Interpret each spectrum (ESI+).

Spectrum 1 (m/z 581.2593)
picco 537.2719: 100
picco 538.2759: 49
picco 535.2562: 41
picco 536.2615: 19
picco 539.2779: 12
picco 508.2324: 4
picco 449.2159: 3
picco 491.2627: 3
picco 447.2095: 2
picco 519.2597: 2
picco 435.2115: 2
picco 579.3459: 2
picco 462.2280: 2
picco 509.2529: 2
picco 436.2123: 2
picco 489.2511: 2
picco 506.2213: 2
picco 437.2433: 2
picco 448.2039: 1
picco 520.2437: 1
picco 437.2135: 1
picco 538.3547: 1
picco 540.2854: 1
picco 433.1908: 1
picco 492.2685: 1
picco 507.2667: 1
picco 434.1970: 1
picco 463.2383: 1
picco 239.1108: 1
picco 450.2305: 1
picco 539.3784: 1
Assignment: Precursor loses CO2 to 537.2719, CH2O2 to 535.2562. Formula: undetermined. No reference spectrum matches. Retention 668 s.

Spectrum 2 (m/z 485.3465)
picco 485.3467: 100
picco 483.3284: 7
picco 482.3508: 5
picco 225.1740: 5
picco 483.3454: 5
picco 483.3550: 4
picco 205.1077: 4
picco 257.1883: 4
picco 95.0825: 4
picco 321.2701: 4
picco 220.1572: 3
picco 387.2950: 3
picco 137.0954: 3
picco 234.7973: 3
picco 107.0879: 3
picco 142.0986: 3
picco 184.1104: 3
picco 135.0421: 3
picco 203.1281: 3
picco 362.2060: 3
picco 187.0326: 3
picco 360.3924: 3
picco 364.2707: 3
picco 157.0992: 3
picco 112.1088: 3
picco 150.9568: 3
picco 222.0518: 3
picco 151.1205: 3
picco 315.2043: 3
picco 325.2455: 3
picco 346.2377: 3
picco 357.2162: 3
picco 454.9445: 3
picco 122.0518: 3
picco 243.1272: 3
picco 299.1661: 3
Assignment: Main product ions: 257.1883 C18H25O+, 205.1077 C9H17O5+, 137.0954 C9H13O+. Best ion formula, uncertain: C27H49O7+. Retention 677 s.

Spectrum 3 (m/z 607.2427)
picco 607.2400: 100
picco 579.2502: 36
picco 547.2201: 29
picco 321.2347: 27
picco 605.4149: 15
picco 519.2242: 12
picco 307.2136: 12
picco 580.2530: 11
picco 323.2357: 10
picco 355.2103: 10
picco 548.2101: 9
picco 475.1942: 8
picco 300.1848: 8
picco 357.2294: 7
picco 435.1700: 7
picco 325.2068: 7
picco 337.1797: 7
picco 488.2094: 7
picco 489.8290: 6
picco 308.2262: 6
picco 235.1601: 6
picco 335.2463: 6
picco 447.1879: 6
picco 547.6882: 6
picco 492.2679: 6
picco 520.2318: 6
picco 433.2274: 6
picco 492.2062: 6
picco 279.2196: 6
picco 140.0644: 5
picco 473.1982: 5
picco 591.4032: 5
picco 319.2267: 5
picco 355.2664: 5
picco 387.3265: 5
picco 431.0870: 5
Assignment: Precursor loses CO to 579.2502, C2H4O2 to 547.2201. Formula: undetermined. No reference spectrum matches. Retention 678 s.

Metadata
The study covers: Homo sapiens, Rattus norvegicus
MS platform: maXis
Preparation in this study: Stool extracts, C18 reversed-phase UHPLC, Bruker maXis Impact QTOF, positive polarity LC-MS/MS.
Sample metadata: method: C18 RP-UHPLC, positive mode, Bruker maXis Impact; material: stool
Data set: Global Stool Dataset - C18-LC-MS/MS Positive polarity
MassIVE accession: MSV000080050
